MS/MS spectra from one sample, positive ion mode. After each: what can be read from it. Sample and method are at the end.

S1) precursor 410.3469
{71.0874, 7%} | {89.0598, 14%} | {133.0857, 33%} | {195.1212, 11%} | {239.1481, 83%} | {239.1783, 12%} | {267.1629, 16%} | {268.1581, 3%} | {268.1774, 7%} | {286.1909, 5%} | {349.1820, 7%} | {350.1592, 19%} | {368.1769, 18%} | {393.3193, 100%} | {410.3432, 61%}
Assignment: Tentatively 2-[2-[2-[2-(2-undecoxyethoxy)ethoxy]ethoxy]ethoxy]ethanol, CCCCCCCCCCCOCCOCCOCCOCCOCCO or a related isomer (C21H44O6, [M+NH4]+). Likely class: Organooxygen compounds. Estimated probability 0.52. RT = 1.5 min.
Peak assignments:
  410.3432 C21H48NO6+ (precursor)
  393.3193 C21H45O6+ (loss of NH3)
  268.1774 C11H26NO6+ (loss of C10H22)
  239.1481 C10H23O6+ (loss of C11H25N)
  195.1212 C8H19O5+
Candidates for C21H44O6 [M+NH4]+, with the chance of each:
  2-[2-[2-[2-(2-undecoxyethoxy)ethoxy]ethoxy]ethoxy]ethanol, CCCCCCCCCCCOCCOCCOCCOCCOCCO (52%)
  CCCCCCCCCC(C)OCCOCCOCCOCCOCCO (6%)
  CCCCCCCC(C)CCOCCOCCOCCOCCOCCO (5%)
  CCCCCCCCC(C)COCCOCCOCCOCCOCCO (5%)
  other (32%)

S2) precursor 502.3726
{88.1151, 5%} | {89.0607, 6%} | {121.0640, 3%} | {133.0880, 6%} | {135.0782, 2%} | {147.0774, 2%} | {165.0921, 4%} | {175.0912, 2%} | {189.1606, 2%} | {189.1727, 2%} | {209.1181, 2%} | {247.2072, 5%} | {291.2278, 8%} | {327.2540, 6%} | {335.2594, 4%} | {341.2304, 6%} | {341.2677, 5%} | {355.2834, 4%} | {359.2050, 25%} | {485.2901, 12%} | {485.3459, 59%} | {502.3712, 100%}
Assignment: C27H52NO7+; most likely C27H48O7 as [M+NH4]+. No structure assigned. Likely class: Benzene and substituted derivatives. Estimated probability 0.86. RT = 1.5 min.
Peak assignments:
  502.3712 C27H52NO7+ (precursor)
  485.3459 C27H49O7+ (loss of NH3)
  359.2050 C18H31O7+ (loss of C9H21N)
  355.2834 C21H39O4+ (loss of C6H13NO3)
  341.2677 C20H37O4+ (loss of C7H15NO3)
  341.2304 C19H33O5+ (loss of C8H19NO2)
  327.2540 C19H35O4+ (loss of C8H17NO3)
  247.2072 C17H27O+
  165.0921 C10H13O2+
  121.0640 C8H9O+
Candidates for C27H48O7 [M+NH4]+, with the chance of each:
  CCCCCCC(C)(C)c1ccc(OCCOCCOCCOCCOCCOCCO)cc1 (13%)
  CCCCCCCCCc1ccc(OCCOCCOCCOCCOCCOCCO)cc1 (12%)
  other (75%)

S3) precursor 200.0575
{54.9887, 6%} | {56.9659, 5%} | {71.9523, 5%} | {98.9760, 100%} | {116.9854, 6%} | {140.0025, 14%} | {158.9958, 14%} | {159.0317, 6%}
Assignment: Reads as calcium adduct ion (CaC7H14NO3+). Estimated probability 0.58. RT = 1.5 min

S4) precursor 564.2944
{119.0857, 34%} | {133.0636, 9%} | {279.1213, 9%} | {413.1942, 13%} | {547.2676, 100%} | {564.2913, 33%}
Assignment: Ion formula probably C33H42NO7+. Estimated probability 0.57. RT = 1.5 min.
Peak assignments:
  564.2913 C33H42NO7+ (precursor)
  547.2676 C33H39O7+ (loss of NH3)
  413.1942 C24H29O6+ (loss of C9H13NO)
  279.1213 C15H19O5+
  133.0636 C9H9O+
  119.0857 C9H11+

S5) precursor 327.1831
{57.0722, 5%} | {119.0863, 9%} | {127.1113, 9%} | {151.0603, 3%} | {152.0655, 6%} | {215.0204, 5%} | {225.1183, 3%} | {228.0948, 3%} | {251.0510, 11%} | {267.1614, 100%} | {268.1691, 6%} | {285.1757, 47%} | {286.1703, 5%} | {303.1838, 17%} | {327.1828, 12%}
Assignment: Likely metal adduct ion. Estimated probability 0.59. RT = 1.5 min

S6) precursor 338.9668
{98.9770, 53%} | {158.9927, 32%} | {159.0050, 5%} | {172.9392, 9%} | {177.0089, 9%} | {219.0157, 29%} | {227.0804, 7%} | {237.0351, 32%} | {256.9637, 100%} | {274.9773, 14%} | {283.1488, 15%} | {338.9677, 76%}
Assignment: Likely inorganic or metal-containing ion. A better scan would help confirm this. Estimated probability 0.77. RT = 1.5 min

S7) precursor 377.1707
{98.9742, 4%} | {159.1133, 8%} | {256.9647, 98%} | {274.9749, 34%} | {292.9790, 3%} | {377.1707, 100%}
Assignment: Ion formula probably C22H26NaO4+. Another ion of the same compound would help confirm this. Much of the strong signal is not assigned to this ion. RT = 1.5 min

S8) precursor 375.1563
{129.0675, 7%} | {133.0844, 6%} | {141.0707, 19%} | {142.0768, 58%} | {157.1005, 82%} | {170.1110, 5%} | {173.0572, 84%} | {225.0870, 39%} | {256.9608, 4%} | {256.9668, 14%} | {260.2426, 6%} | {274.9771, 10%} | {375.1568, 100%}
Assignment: C22H24NaO4+; most likely C22H24O4 as [M+Na]+. No structure assigned. Estimated probability 0.78. RT = 1.5 min.
Peak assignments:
  375.1568 C22H24NaO4+ (precursor)
  225.0870 C13H14NaO2+ (loss of C9H10O2)
  173.0572 C9H10NaO2+
  157.1005 C12H13+
  141.0707 C11H9+

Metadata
Organism or sample type: Homo sapiens
Sample: method: positive mode; material: vitreous body; clinical group: retinal detachment
Study: Metabolomics Workbench ST000699 - GNPS - Human vitreous amino acid & lipid analysis
